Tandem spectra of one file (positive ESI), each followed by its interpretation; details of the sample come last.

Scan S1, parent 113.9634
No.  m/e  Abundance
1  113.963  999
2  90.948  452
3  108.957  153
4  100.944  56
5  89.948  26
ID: Reads as inorganic or metal-containing ion. Eluted at 13.8 min.

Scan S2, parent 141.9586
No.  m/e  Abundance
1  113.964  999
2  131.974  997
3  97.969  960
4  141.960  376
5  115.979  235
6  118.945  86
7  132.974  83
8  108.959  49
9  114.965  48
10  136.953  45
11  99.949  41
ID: Reads as inorganic or metal-containing ion. Eluted at 13.9 min.

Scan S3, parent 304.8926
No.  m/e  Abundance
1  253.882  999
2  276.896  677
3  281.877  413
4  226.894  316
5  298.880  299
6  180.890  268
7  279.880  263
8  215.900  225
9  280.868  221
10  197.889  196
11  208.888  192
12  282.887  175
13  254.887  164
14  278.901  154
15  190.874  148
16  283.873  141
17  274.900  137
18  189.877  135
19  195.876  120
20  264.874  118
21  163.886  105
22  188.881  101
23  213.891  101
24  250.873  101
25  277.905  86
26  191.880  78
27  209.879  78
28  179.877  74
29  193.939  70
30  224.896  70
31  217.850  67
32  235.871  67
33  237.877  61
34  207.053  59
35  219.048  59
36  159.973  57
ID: Reads as inorganic or metal-containing ion. Eluted at 13.8 min.

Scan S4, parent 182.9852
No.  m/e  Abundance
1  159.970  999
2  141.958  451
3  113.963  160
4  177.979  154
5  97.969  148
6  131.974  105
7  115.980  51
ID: Reads as inorganic or metal-containing ion. Eluted at 13.8 min.

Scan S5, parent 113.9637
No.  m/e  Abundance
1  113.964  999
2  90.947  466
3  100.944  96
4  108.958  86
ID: Reads as inorganic or metal-containing ion. Eluted at 13.8 min.

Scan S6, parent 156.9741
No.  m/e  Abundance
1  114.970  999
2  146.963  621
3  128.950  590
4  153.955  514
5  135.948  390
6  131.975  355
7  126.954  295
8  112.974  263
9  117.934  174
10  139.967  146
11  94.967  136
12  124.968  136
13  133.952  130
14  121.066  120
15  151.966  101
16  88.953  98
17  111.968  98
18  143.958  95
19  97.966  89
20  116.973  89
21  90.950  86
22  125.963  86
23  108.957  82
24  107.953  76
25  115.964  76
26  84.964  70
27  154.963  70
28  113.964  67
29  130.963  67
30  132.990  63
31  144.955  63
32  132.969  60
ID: Reads as inorganic or metal-containing ion. Eluted at 13.8 min.

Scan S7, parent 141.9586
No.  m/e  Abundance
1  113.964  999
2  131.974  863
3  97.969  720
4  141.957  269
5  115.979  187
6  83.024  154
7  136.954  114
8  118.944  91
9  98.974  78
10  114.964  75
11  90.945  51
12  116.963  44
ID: Reads as inorganic or metal-containing ion. Eluted at 13.7 min.

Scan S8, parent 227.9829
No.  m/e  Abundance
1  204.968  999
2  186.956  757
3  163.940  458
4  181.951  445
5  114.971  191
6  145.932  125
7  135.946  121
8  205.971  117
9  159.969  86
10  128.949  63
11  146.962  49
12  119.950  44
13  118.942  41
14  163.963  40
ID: Reads as inorganic or metal-containing ion. Eluted at 13.8 min.

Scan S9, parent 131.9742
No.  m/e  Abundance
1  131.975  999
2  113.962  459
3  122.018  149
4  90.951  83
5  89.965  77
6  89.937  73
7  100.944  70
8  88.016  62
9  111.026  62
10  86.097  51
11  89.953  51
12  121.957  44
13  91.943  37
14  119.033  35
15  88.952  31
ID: Probably not a sample metabolite as such: iron adduct ion, FeC2H6NO2+. A better scan would help confirm this. Eluted at 13.8 min.

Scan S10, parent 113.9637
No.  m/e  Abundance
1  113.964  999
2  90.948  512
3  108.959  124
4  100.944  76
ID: Reads as inorganic or metal-containing ion. Eluted at 13.8 min.

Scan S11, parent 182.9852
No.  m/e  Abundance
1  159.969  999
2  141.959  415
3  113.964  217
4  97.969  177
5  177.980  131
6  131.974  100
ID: Reads as inorganic or metal-containing ion. Eluted at 13.8 min.

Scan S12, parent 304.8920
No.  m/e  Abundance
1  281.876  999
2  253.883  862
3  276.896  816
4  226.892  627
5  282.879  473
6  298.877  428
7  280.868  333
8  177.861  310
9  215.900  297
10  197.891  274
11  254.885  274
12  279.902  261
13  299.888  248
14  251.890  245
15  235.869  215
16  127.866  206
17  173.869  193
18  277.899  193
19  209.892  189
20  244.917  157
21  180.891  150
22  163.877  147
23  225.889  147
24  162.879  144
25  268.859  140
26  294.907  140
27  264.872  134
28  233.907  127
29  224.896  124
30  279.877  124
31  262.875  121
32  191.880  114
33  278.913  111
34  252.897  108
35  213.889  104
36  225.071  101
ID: Reads as inorganic or metal-containing ion. A better scan would help confirm this. Eluted at 13.8 min.

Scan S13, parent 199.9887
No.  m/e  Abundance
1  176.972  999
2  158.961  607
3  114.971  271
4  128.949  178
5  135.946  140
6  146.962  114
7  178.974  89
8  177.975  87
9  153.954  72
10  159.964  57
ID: Reads as inorganic or metal-containing ion. Eluted at 13.8 min.

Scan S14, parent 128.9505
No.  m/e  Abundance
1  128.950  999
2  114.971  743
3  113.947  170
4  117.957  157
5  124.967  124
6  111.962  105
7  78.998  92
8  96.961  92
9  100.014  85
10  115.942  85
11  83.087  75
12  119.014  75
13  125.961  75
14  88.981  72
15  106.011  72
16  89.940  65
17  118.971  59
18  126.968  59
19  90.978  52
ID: Tentative composition C2H3Cl2O2+. A better scan would help confirm this. Some main peaks are unassigned, so the spectrum may be mixed. Eluted at 13.9 min.

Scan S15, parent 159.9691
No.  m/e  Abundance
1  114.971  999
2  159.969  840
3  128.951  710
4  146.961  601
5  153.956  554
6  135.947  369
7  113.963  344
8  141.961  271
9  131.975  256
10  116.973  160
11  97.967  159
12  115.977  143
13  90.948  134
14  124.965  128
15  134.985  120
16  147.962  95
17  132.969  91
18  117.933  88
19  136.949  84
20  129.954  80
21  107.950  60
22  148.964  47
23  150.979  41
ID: Reads as inorganic or metal-containing ion. Eluted at 13.8 min.

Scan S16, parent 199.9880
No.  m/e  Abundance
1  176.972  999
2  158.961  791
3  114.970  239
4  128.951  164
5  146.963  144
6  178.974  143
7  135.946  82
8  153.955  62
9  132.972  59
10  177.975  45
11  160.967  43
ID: Reads as inorganic or metal-containing ion. Eluted at 13.8 min.

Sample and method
Sample origin: Mus musculus
MS platform: Bruker impact HD (Q-TOF)
Sample metadata: time: embryonic day 17.5; material: urine
Title: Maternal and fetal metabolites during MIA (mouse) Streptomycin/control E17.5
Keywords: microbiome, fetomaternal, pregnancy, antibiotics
